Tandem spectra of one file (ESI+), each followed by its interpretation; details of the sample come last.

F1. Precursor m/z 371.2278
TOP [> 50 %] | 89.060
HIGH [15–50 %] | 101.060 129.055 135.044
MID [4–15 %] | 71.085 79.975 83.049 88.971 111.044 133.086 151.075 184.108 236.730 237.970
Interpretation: Likely Octaethylene glycol, OCCOCCOCCOCCOCCOCCOCCOCCO (C16H34O9, [M+H]+). Retention time: 229 s.
Possible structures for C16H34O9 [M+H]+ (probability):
- Octaethylene glycol, OCCOCCOCCOCCOCCOCCOCCOCCO, p=0.74
- something else, p=0.26
Peak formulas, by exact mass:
- 151.075 = C9H11O2+
- 135.044 = C8H7O2+
- 133.086 = C6H13O3+ (piece *CCOCCOCCO)
- 129.055 = C6H9O3+
- 111.044 = C6H7O2+
- 101.060 = C5H9O2+
- 89.060 = C4H9O2+ (piece *CCOCCO)
- 83.049 = C5H7O+
- 71.085 = C5H11+

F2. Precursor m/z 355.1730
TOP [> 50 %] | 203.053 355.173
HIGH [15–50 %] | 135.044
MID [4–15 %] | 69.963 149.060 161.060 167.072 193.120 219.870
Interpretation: Best ion formula, uncertain: C16H28NaO7+. Retention time: 232 s.
Possible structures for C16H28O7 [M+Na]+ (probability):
- CC(C)C1(OC2OC(CO)C(O)C(O)C2O)CC=C(CO)CC1, p=0.20
- 6Z-8-Hydroxygeraniol 8-O-glucoside, CC(=CCCC(C)=CCOC1OC(CO)C(O)C(O)C1O)CO, p=0.04
- something else, p=0.76
Peak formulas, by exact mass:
- 355.173 = C16H28NaO7+ precursor
- 203.053 = C6H12NaO6+
- 193.120 = C10H18NaO2+
- 161.060 = C10H9O2+
- 149.060 = C9H9O2+
- 135.044 = C8H7O2+

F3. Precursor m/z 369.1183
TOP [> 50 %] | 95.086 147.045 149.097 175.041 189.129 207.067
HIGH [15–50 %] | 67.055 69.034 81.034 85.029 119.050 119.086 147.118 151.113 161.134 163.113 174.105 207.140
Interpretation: Composition C17H21O9+; not identified further. This scan alone may not settle the call. Retention time: 234 s.

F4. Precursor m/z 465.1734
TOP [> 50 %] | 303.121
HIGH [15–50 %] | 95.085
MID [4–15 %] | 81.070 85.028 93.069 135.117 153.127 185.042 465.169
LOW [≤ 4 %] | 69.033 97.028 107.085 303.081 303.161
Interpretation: Likely formula C21H30O10 ([M+Na]+, ion C21H30NaO10+). Retention time: 235 s.
Peak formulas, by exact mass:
- 465.169 = C21H30NaO10+ precursor
- 303.121 = C15H20NaO5+
- 185.042 = C6H10NaO5+
- 153.127 = C10H17O+
- 135.117 = C10H15+
- 95.085 = C7H11+
- 93.069 = C7H9+
- 85.028 = C4H5O2+
- 81.070 = C6H9+

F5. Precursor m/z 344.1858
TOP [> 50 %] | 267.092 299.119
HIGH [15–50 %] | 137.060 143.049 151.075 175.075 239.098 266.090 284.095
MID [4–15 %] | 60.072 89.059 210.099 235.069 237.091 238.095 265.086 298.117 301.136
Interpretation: Composition C20H26NO4+; not identified further. Some main peaks are unassigned, so the spectrum may be mixed. Retention time: 235 s.

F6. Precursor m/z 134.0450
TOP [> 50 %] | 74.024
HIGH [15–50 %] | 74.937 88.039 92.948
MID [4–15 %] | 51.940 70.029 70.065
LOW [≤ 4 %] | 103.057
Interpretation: Likely Aspartic acid, NC(CC(=O)O)C(=O)O (C4H7NO4, [M+H]+). Likely class: Carboxylic acids and derivatives. Retention time: 245 s.
Possible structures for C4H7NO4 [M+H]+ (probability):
- Aspartic acid, NC(CC(=O)O)C(=O)O, p=0.90
- something else, p=0.10
Peak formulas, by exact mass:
- 88.039 = C3H6NO2+ (loss of CH2O2)
- 74.024 = C2H4NO2+ (loss of C2H4O2)
- 70.029 = C3H4NO+ (loss of CH2O2 + H2O)

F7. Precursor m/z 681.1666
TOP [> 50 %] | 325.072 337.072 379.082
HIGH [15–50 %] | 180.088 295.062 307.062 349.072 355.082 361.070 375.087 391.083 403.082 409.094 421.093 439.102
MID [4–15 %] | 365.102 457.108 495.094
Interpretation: [M+H]+ of C30H32O18; a weak lead is O=C(O)CC(=O)OC1C(CO)OC(c2c(O)c(C3OC(CO)C(O)C(O)C3O)c3oc(-c4ccc(O)cc4)cc(=O)c3c2O)C(O)C1O or something close to it. Retention time: 249 s.
Possible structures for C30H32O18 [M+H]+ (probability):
- O=C(O)CC(=O)OCC1OC(c2c(O)c(C3OC(CO)C(O)C(O)C3O)c3oc(-c4ccc(O)cc4)cc(=O)c3c2O)C(O)C(O)C1O (in silico), p=0.05
- O=C(O)CC(=O)OCC1OC(c2c(O)c(C3OC(CO)C(O)C(O)C3O)c(O)c3c(=O)cc(-c4ccc(O)cc4)oc23)C(O)C(O)C1O (in silico), p=0.04
- O=C(O)CC(=O)OC1C(CO)OC(c2c(O)c(C3OC(CO)C(O)C(O)C3O)c3oc(-c4ccc(O)cc4)cc(=O)c3c2O)C(O)C1O, p=0.03
- something else, p=0.88
Peak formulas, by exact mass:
- 439.102 = C23H19O9+
- 421.093 = C23H17O8+
- 379.082 = C21H15O7+
- 375.087 = C22H15O6+
- 365.102 = C21H17O6+
- 361.070 = C21H13O6+
- 355.082 = C19H15O7+
- 349.072 = C20H13O6+
- 337.072 = C19H13O6+
- 325.072 = C18H13O6+

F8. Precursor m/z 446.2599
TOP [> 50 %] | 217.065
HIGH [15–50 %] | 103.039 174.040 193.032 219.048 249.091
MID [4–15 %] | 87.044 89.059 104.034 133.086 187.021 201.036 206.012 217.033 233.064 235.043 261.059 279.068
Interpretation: Fragments with one fitting formula: 174.040 C6H8NO5+, 133.086 C6H13O3+, 103.039 C4H7O3+, 89.059 C4H9O2+. Retention time: 250 s.

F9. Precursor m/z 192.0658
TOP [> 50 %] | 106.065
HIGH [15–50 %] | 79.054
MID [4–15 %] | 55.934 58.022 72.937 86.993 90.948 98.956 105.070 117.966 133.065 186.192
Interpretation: Best ion formula, uncertain: C10H10NO3+. Retention time: 251 s.
Peak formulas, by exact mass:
- 133.065 = C9H9O+ (loss of CHNO2)
- 106.065 = C7H8N+ (loss of C3H2O3)
- 105.070 = C8H9+ (loss of C2HNO3)
- 79.054 = C6H7+

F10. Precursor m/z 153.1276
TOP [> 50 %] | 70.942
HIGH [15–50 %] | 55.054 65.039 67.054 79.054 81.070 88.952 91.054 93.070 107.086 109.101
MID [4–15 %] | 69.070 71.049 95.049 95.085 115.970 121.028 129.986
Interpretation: Likely formula C10H16O ([M+H]+, ion C10H17O+). Retention time: 253 s.
Possible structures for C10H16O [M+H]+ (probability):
- Perillyl alcohol, C=C(C)C1CC=C(CO)CC1, p=0.08
- Pinocarveol, C=C1C(O)CC2CC1C2(C)C, p=0.06
- something else, p=0.86
Peak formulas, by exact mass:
- 109.101 = C8H13+ (loss of C2H4O)
- 107.086 = C8H11+ (loss of C2H6O)
- 95.085 = C7H11+ (loss of C3H6O)
- 95.049 = C6H7O+ (loss of C4H10)
- 93.070 = C7H9+ (loss of C3H8O)
- 91.054 = C7H7+ (loss of C3H10O)
- 81.070 = C6H9+ (loss of C4H8O)
- 79.054 = C6H7+ (loss of C4H10O)
- 71.049 = C4H7O+ (loss of C6H10)
- 69.070 = C5H9+ (loss of C5H8O)
- 67.054 = C5H7+ (loss of C5H10O)
- 65.039 = C5H5+ (loss of C5H12O)
- 55.054 = C4H7+ (loss of C6H10O)

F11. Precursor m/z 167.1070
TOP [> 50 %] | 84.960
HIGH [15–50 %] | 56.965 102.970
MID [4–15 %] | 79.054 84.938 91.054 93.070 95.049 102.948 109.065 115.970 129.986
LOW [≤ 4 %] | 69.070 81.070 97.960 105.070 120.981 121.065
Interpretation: Composition C10H15O2+; not identified further. This scan alone may not settle the call. Some main peaks are unassigned, so the spectrum may be mixed. Retention time: 255 s.

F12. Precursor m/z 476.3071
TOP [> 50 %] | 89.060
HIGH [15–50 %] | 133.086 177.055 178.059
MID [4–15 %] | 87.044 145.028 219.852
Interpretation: Tentatively decaethylene glycol, OCCOCCOCCOCCOCCOCCOCCOCCOCCOCCO (C20H42O11, [M+NH4]+). Likely class: Organooxygen compounds. Retention time: 259 s.
Possible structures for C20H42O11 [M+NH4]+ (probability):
- decaethylene glycol, OCCOCCOCCOCCOCCOCCOCCOCCOCCOCCO, p=0.68
- something else, p=0.32
Peak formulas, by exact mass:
- 177.055 = C10H9O3+
- 145.028 = C9H5O2+
- 133.086 = C6H13O3+
- 89.060 = C4H9O2+
- 87.044 = C4H7O2+

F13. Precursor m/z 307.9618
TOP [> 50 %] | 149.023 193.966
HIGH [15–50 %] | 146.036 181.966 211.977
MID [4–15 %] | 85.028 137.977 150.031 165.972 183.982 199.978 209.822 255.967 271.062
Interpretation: Likely inorganic or metal-containing ion. Retention time: 262 s.

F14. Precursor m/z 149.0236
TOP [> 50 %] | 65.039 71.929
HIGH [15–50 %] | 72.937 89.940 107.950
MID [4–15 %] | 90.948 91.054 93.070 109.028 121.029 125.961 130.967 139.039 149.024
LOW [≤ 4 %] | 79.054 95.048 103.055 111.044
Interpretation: Likely inorganic or metal-containing ion. Retention time: 263 s.

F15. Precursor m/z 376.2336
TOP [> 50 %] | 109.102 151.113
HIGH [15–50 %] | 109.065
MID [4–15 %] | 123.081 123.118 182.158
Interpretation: Best ion formula, uncertain: C18H34NO7+. Another ion of the same compound would help confirm this. Retention time: 265 s.

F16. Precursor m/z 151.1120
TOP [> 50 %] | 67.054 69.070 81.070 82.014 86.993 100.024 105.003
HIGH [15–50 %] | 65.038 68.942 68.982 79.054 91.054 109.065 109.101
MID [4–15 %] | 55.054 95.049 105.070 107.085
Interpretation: Composition C10H15O+; not identified further. Some main peaks are unassigned, so the spectrum may be mixed. Retention time: 265 s.

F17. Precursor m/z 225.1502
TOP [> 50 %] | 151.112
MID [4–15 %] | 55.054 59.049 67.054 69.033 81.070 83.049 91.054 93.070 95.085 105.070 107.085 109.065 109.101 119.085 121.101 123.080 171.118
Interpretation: Fragments with one fitting formula: 151.112 C10H15O+, 123.080 C8H11O+, 121.101 C9H13+, 119.085 C9H11+, 109.101 C8H13+, 109.065 C7H9O+, 107.085 C8H11+, 105.070 C8H9+, 95.085 C7H11+, 91.054 C7H7+, 83.049 C5H7O+, 81.070 C6H9+, 67.054 C5H7+, 59.049 C3H7O+, 55.054 C4H7+. Retention time: 269 s.

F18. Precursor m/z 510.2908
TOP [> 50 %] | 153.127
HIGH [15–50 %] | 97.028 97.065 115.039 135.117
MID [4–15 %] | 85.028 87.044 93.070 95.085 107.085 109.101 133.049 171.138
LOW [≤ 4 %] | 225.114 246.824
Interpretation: Best ion formula, uncertain: C23H44NO11+. Retention time: 273 s.
Peak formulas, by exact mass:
- 171.138 = C10H19O2+
- 153.127 = C10H17O+
- 135.117 = C10H15+
- 133.049 = C5H9O4+
- 115.039 = C5H7O3+
- 109.101 = C8H13+
- 107.085 = C8H11+
- 97.065 = C6H9O+
- 97.028 = C5H5O2+
- 95.085 = C7H11+
- 93.070 = C7H9+
- 87.044 = C4H7O2+
- 85.028 = C4H5O2+

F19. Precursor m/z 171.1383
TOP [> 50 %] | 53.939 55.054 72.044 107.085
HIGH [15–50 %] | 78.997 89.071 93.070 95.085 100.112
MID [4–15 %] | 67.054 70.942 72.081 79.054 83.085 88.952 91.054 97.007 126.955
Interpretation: Likely formula C10H18O2 ([M+H]+, ion C10H19O2+). Some main peaks are unassigned, so the spectrum may be mixed. Retention time: 292 s.

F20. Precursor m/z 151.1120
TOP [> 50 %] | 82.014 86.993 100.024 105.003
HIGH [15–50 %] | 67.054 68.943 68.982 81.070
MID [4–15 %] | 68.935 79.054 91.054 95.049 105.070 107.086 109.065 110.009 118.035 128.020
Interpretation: Composition C10H15O+; not identified further. Some main peaks are unassigned, so the spectrum may be mixed. Retention time: 295 s.

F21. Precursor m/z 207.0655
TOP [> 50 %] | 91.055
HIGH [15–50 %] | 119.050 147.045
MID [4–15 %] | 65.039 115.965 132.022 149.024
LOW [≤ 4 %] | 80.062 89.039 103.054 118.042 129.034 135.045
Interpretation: Composition C11H11O4+; not identified further. This scan alone may not settle the call. Retention time: 296 s.
Peak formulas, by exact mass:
- 149.024 = C8H5O3+ (loss of C3H6O)
- 119.050 = C8H7O+ (loss of C3H4O3)
- 91.055 = C7H7+
- 65.039 = C5H5+

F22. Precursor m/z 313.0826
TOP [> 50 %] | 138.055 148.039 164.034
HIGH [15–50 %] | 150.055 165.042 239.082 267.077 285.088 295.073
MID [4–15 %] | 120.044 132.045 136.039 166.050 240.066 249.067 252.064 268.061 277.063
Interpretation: Likely formula C16H12N2O5 ([M+H]+, ion C16H13N2O5+). Retention time: 302 s.
Peak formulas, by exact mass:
- 268.061 = C15H10NO4+ (loss of CH3NO)
- 252.064 = C15H10NO3+ (loss of CH3NO2)
- 240.066 = C14H10NO3+ (loss of C2H3NO2)
- 239.082 = C14H11N2O2+ (loss of C2H2O3)
- 166.050 = C8H8NO3+
- 165.042 = C8H7NO3+•
- 164.034 = C8H6NO3+
- 150.055 = C8H8NO2+
- 148.039 = C8H6NO2+
- 138.055 = C7H8NO2+
- 136.039 = C7H6NO2+
- 132.045 = C8H6NO+
- 120.044 = C7H6NO+

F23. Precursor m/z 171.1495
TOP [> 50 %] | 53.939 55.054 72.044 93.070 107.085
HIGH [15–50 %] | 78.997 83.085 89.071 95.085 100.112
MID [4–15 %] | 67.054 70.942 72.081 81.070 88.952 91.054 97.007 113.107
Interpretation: Likely formula C9H18N2O ([M+H]+, ion C9H19N2O+). Retention time: 305 s.
Peak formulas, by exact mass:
- 113.107 = C6H13N2+ (loss of C3H6O)
- 107.085 = C8H11+ (loss of CH8N2O)
- 100.112 = C6H14N+ (loss of C3H5NO)
- 95.085 = C7H11+ (loss of C2H8N2O)
- 93.070 = C7H9+ (loss of C2H10N2O)
- 91.054 = C7H7+ (loss of C2H12N2O)
- 89.071 = C3H9N2O+ (loss of C6H10)
- 83.085 = C6H11+ (loss of C3H8N2O)
- 81.070 = C6H9+ (loss of C3H10N2O)
- 72.081 = C4H10N+ (loss of C5H9NO)
- 72.044 = C3H6NO+ (loss of C6H13N)
- 67.054 = C5H7+
- 55.054 = C4H7+

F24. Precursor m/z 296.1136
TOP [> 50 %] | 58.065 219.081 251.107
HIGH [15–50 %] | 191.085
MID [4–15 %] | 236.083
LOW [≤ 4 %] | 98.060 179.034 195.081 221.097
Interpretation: Best ion formula, uncertain: C14H18NO6+. Another ion of the same compound would help confirm this. Some main peaks are unassigned, so the spectrum may be mixed. Retention time: 311 s.

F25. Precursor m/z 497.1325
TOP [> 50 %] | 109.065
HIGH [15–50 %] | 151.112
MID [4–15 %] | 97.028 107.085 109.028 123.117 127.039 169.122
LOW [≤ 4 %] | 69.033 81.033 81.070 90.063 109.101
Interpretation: Fragments with one fitting formula: 169.122 C10H17O2+, 151.112 C10H15O+, 127.039 C6H7O3+, 123.117 C9H15+, 109.065 C7H9O+, 107.085 C8H11+, 97.028 C5H5O2+. Formula candidates: C26H22N2NaO7+ (96% of fragment height). Retention time: 312 s.

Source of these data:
Sample origin: Piper
Acquired on: Orbitrap ID-X
Preparation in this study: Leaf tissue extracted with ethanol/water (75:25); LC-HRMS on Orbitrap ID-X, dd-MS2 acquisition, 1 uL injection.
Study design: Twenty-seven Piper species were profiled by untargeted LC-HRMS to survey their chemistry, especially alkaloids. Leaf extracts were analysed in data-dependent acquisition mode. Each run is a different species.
This injection: extract: ethanol/water 75:25; method: LC-HRMS Orbitrap ID-X, dd-MS2, 1 uL injection; material: leaf
Dataset: Piper Plants LC-HRMS Screening
Accession: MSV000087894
